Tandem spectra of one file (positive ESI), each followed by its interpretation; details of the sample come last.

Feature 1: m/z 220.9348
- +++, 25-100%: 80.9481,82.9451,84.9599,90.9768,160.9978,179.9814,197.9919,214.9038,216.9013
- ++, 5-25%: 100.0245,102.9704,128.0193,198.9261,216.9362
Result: Likely inorganic or metal-containing ion. Elutes at 14 s.

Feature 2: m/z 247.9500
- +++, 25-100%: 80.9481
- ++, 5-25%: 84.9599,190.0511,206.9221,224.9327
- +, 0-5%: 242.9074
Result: Likely inorganic or metal-containing ion. Elutes at 15 s.

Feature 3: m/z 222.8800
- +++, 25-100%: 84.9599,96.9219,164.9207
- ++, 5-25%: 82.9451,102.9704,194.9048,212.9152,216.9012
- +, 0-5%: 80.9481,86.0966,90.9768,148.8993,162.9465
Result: Likely inorganic or metal-containing ion. Elutes at 16 s.

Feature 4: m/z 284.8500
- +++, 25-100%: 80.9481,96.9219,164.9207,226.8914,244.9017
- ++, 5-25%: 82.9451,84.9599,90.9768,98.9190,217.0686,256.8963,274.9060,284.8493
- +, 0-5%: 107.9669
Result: Likely inorganic or metal-containing ion. Elutes at 16 s.

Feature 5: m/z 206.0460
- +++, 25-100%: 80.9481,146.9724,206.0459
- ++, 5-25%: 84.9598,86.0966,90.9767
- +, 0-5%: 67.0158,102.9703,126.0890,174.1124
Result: Likely choline sulfate, C[N+](C)(C)CCOS(=O)(=O)[O-] (C5H13NO4S, [M+Na]+). Likely class: Organic sulfuric acids and derivatives. Elutes at 16 s.
Candidates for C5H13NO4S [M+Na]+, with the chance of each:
  choline sulfate, C[N+](C)(C)CCOS(=O)(=O)[O-] 0.74
  not listed 0.26
Assigned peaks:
  86.0966 C5H12N+ (HNaO4S lost)
  126.0890 C5H13NNaO+ (piece *OCC[N+](C)(C)C)
  146.9724 C2H4NaO4S+ (C3H9N lost)
  206.0459 precursor

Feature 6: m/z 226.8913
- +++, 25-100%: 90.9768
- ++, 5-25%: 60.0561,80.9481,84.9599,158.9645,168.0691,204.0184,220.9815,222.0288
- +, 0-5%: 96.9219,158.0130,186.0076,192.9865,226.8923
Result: Likely inorganic or metal-containing ion. Elutes at 17 s.

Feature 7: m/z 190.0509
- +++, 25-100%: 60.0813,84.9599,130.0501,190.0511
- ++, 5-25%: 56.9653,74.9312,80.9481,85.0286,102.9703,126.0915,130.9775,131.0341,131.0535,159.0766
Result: Mass differences fit C3H9N to 130.9775. No formula scored well. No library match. Elutes at 17 s.

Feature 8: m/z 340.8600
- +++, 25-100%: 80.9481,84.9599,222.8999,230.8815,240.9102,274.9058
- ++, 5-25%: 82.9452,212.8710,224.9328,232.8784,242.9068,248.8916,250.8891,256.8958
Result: Likely inorganic or metal-containing ion. Elutes at 18 s.

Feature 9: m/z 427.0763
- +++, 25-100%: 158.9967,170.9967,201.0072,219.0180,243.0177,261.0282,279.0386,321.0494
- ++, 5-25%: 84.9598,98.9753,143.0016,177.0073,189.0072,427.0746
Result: Likely metal adduct ion. Elutes at 20 s.

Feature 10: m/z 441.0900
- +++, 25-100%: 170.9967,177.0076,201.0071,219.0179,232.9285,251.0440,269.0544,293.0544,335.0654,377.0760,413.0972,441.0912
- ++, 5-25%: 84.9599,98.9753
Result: Mass differences fit CO to 413.0972, CH2O2 + H2O to 377.0760. No formula scored well. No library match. Elutes at 21 s.

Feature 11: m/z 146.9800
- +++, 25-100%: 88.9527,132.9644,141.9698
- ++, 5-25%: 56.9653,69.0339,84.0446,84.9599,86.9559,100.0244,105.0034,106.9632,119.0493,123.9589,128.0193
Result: Likely inorganic or metal-containing ion. Elutes at 22 s.

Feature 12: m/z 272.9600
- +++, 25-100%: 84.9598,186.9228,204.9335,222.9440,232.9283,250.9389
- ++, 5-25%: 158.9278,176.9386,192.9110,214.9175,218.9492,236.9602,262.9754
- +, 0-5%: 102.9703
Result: Likely inorganic or metal-containing ion. Elutes at 22 s.

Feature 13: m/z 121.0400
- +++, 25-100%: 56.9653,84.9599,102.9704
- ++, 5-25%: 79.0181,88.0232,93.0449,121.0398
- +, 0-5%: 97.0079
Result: Ion formula probably C6H5N2O+. Much of the strong signal is not assigned to this ion. Elutes at 23 s.

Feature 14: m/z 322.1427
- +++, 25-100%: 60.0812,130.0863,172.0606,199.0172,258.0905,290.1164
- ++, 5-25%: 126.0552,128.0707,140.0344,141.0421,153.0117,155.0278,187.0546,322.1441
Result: Mass differences fit CH4O to 290.1164. Fragments with one fitting formula: 140.0344 C6H6NO3+, 128.0707 C6H10NO2+, 126.0552 C6H8NO2+, 60.0812 C3H10N+. Tentative formulas, best first: C20H20NO3+ 0.37. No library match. Elutes at 26 s.

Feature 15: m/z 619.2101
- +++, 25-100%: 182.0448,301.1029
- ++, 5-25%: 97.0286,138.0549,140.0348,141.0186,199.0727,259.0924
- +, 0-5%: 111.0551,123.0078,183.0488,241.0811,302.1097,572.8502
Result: Fragments with one fitting formula: 141.0186 C6H5O4+, 140.0348 C6H6NO3+, 97.0286 C5H5O2+. Tentative formulas, best first: C27H36N2NaO13+ 0.26. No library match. Elutes at 27 s.

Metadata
Source given for the study: environmental samples
Acquired on: Q Exactive
Preparation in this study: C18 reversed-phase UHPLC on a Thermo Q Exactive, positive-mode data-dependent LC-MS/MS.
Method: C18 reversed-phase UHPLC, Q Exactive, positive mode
Dataset: EMP 500 Metabolomics
